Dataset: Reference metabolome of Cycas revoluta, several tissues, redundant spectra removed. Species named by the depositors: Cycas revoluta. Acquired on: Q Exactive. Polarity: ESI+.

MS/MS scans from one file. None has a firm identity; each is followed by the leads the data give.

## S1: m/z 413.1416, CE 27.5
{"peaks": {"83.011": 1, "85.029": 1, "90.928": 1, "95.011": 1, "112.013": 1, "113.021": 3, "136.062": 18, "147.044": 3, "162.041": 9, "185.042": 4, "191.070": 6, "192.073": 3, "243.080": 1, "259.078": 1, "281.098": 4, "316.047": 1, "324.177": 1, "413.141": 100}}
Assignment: [M+H]+ of C15H20N6O8; best candidate, uncertain: N6-Threonylcarbamoyladenosine, CC(O)C(NC(=O)Nc1ncnc2c1ncn2C1OC(CO)C(O)C1O)C(=O)O. Confidence 0.50.
Candidates for C15H20N6O8 [M+H]+, with the chance of each: N6-Threonylcarbamoyladenosine, CC(O)C(NC(=O)Nc1ncnc2c1ncn2C1OC(CO)C(O)C1O)C(=O)O, p=0.50; not listed, p=0.50
Fragment ions: 85.029 C4H5O2+; 112.013 C3H2N3O2+; 136.062 C5H6N5+; 147.044 C9H7O2+; 191.070 C11H11O3+; 281.098 C9H17N2O8+ (loss of C6H4N4); 413.141 C15H21N6O8+ precursor

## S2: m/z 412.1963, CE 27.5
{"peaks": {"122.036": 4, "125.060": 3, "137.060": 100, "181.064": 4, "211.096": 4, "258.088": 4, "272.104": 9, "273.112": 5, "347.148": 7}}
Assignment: Likely formula C20H26O8 ([M+NH4]+, ion C20H30NO8+). Confidence 0.76.
Fragment ions: 137.060 C8H9O2+; 347.148 C19H23O6+ (loss of CH7NO2)

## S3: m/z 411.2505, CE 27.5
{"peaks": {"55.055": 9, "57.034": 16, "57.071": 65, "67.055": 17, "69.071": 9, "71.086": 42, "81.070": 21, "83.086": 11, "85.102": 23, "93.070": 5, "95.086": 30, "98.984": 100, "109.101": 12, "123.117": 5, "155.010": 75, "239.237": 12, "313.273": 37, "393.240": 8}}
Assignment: Probably LPA 16:0, C19H39O7P, as [M+H]+. Confidence 0.80.
Fragment ions: 55.055 C4H7+; 57.034 C3H5O+; 57.071 C4H9+; 67.055 C5H7+; 69.071 C5H9+; 71.086 C5H11+; 81.070 C6H9+; 83.086 C6H11+; 85.102 C6H13+; 93.070 C7H9+; 95.086 C7H11+; 98.984 H4O4P+; 109.101 C8H13+; 123.117 C9H15+; 155.010 C3H8O5P+; 239.237 C16H31O+ (loss of C3H9O6P); 313.273 C19H37O3+ (loss of H3PO4); 393.240 C19H38O6P+ (loss of H2O)

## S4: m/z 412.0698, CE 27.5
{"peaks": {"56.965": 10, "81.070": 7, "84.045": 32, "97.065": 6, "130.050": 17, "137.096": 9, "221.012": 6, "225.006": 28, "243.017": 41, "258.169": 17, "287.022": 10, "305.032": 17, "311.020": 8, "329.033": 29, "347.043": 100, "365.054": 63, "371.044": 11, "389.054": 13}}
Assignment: Small ions: 130.050 C5H8NO3+, 97.065 C6H9O+, 84.045 C4H6NO+, 81.070 C6H9+. No confident formula. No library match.

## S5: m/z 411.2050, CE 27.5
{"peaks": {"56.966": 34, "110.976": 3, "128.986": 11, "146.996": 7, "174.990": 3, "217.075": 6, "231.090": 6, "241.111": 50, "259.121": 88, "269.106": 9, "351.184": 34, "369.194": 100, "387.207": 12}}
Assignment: Mass differences fit C2H2O to 369.194, C2H4O2 to 351.184. No confident formula. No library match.

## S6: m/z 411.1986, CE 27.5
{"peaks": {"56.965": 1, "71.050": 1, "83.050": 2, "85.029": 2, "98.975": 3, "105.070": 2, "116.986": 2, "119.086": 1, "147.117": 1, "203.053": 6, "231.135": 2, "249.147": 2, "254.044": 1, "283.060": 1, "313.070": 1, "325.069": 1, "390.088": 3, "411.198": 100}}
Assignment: Ion formula probably C19H32NaO8+. Confidence 0.88.
Candidates for C19H32O8 [M+Na]+, with the chance of each: Rehmaionoside C, CC(=O)C=CC1(O)C(C)(C)CCCC1(C)OC1OC(CO)C(O)C(O)C1O, p=0.10; Phlomuroside, CC(C=CC12OC1(C)CC(O)CC2(C)C)OC1OC(CO)C(O)C(O)C1O, p=0.08; CC(=O)CCC1=C(C)C(OC2OC(CO)C(O)C(O)C2O)C(O)CC1(C)C, p=0.06; CC1=C(C=CC(C)O)C(C)(C)CC(OC2OC(CO)C(O)C(O)C2O)C1O, p=0.04; CC(=O)C=CC1C(C)C(OC2OC(CO)C(O)C(O)C2O)C(O)CC1(C)C, p=0.04; not listed, p=0.68
Fragment ions: 71.050 C4H7O+; 83.050 C5H7O+; 85.029 C4H5O2+; 105.070 C8H9+; 119.086 C9H11+; 147.117 C11H15+; 203.053 C6H12NaO6+; 231.135 C13H20NaO2+ (loss of C6H12O6); 249.147 C13H22NaO3+ (loss of C6H10O5); 411.198 C19H32NaO8+ precursor

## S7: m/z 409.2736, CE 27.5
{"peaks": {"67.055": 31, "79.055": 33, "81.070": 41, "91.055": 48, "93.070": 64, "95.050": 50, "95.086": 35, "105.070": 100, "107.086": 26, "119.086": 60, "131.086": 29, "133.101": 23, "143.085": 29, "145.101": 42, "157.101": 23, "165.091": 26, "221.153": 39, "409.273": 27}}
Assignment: Likely formula C27H36O3 ([M+H]+, ion C27H37O3+). Confidence 0.79.
Candidates for C27H36O3 [M+H]+, with the chance of each: Apo-10'-violaxanthal, CC(C=CC=O)=CC=CC=C(C)C=CC=C(C)C=CC12OC1(C)CC(O)CC2(C)C, p=0.23; CC(C=CC=O)=CC=CC=C(C)C=CC=C(C)C1C=C2C(C)(C)CC(O)CC2(C)O1 (in silico), p=0.05; CC(=O)CCCC(C)(C)C(=O)C=CC(C)=CC=CC(C)=CC=CC=C(C)C=CC=O, p=0.03; not listed, p=0.69
Fragment ions: 67.055 C5H7+; 79.055 C6H7+; 81.070 C6H9+; 91.055 C7H7+; 93.070 C7H9+; 95.050 C6H7O+; 95.086 C7H11+; 105.070 C8H9+; 107.086 C8H11+; 119.086 C9H11+; 131.086 C10H11+; 133.101 C10H13+; 143.085 C11H11+; 145.101 C11H13+; 157.101 C12H13+; 165.091 C10H13O2+; 221.153 C14H21O2+ (loss of C13H16O); 409.273 C27H37O3+ precursor

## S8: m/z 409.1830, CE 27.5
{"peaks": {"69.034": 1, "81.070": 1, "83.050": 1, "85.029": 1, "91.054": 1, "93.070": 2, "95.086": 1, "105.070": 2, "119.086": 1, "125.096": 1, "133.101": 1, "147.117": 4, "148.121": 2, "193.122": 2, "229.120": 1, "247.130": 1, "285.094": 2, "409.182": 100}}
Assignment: Ion formula probably C19H30NaO8+. Confidence 0.64.
Fragment ions: 69.034 C4H5O+; 81.070 C6H9+; 83.050 C5H7O+; 85.029 C4H5O2+; 91.054 C7H7+; 93.070 C7H9+; 95.086 C7H11+; 105.070 C8H9+; 119.086 C9H11+; 125.096 C8H13O+; 133.101 C10H13+; 147.117 C11H15+; 193.122 C12H17O2+; 229.120 C13H18NaO2+ (loss of C6H12O6); 247.130 C13H20NaO3+ (loss of C6H10O5); 285.094 C11H18NaO7+ (loss of C8H12O); 409.182 C19H30NaO8+ precursor

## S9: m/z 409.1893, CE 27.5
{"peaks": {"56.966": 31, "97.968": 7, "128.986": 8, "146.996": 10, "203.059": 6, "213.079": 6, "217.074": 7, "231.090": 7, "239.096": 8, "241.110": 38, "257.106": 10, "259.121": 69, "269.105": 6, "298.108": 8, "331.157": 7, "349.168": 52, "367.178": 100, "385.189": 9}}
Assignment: Likely metal adduct ion. Confidence 0.61.

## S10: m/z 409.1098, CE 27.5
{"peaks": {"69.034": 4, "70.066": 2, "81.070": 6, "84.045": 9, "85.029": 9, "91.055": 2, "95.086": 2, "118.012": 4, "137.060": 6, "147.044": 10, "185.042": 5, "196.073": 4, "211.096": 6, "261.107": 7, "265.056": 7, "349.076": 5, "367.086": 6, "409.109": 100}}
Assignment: Small ions: 95.086 C7H11+, 91.055 C7H7+, 85.029 C4H5O2+, 84.045 C4H6NO+, 81.070 C6H9+, 70.066 C4H8N+, 69.034 C4H5O+. No confident formula. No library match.

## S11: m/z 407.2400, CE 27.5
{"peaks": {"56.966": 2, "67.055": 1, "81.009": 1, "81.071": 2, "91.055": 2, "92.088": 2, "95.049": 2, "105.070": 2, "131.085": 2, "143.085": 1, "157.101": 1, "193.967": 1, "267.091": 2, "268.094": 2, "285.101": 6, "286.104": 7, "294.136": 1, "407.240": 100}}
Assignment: Small ions: 157.101 C12H13+, 131.085 C10H11+, 105.070 C8H9+, 95.049 C6H7O+, 91.055 C7H7+, 81.071 C6H9+, 67.055 C5H7+. No confident formula. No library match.

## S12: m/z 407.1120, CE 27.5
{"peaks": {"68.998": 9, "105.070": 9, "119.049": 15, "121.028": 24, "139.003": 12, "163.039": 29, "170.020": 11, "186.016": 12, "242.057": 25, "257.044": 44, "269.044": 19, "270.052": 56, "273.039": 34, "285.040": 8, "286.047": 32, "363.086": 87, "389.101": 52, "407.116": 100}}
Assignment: Mass differences fit H2O to 389.101. Formula candidates: C23H19O7+ (93% of fragment height); C15H23N2O9S+ (93% of fragment height). Assuming C23H19O7+: fragment formulas: 389.101 C23H17O6+, 363.086 C21H15O6+, 285.040 C15H9O6+, 273.039 C14H9O6+, 269.044 C15H9O5+, 257.044 C14H9O5+, 163.039 C9H7O3+, 121.028 C7H5O2+, 119.049 C8H7O+, 105.070 C8H9+, 68.998 C3HO2+. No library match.

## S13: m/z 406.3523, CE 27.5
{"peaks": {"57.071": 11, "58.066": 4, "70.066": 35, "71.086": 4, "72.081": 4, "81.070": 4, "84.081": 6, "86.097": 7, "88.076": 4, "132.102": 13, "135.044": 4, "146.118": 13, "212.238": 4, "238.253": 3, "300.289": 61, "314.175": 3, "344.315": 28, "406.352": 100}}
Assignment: Tentatively CCCCCCCCCCCCN(CCOCCO)CCOCCOCCO or a related isomer (C22H47NO5, [M+H]+). Likely class: Organonitrogen compounds. Confidence 0.68.
Candidates for C22H47NO5 [M+H]+, with the chance of each: CCCCCCCCCCCCN(CCOCCO)CCOCCOCCO, p=0.68; CCCCCCCCCCCCN(CCO)CCOCCOCCOCCO, p=0.03; not listed, p=0.29
Fragment ions: 57.071 C4H9+; 58.066 C3H8N+; 70.066 C4H8N+; 71.086 C5H11+; 72.081 C4H10N+; 81.070 C6H9+; 84.081 C5H10N+; 86.097 C5H12N+; 88.076 C4H10NO+; 132.102 C6H14NO2+; 146.118 C7H16NO2+; 212.238 C14H30N+ (loss of C8H18O5); 300.289 C18H38NO2+ (loss of C4H10O3); 344.315 C20H42NO3+ (loss of C2H6O2); 406.352 C22H48NO5+ precursor

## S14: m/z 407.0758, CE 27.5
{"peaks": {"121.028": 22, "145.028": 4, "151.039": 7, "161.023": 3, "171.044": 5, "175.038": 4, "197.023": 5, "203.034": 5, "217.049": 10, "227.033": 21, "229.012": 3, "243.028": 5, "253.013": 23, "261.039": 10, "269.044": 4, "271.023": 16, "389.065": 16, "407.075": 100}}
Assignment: Likely formula C22H14O8 ([M+H]+, ion C22H15O8+). Confidence 0.72.
Fragment ions: 121.028 C7H5O2+; 145.028 C9H5O2+; 151.039 C8H7O3+; 161.023 C9H5O3+; 171.044 C11H7O2+; 175.038 C10H7O3+; 203.034 C11H7O4+; 217.049 C12H9O4+ (loss of C10H6O4); 227.033 C13H7O4+ (loss of C9H8O4); 243.028 C13H7O5+ (loss of C9H8O3); 261.039 C13H9O6+ (loss of C9H6O2); 269.044 C15H9O5+ (loss of C7H6O3); 389.065 C22H13O7+ (loss of H2O); 407.075 C22H15O8+ precursor

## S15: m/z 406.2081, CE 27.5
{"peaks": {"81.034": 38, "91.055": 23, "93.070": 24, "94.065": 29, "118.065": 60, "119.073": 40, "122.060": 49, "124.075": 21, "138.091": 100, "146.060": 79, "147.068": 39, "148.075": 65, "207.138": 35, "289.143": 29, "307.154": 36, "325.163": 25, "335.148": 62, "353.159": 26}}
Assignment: Small ions: 138.091 C8H12NO+, 124.075 C7H10NO+, 122.060 C7H8NO+, 118.065 C8H8N+, 94.065 C6H8N+, 93.070 C7H9+, 91.055 C7H7+, 81.034 C5H5O+. Formula candidates: C18H32NO9+ (96% of fragment height). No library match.
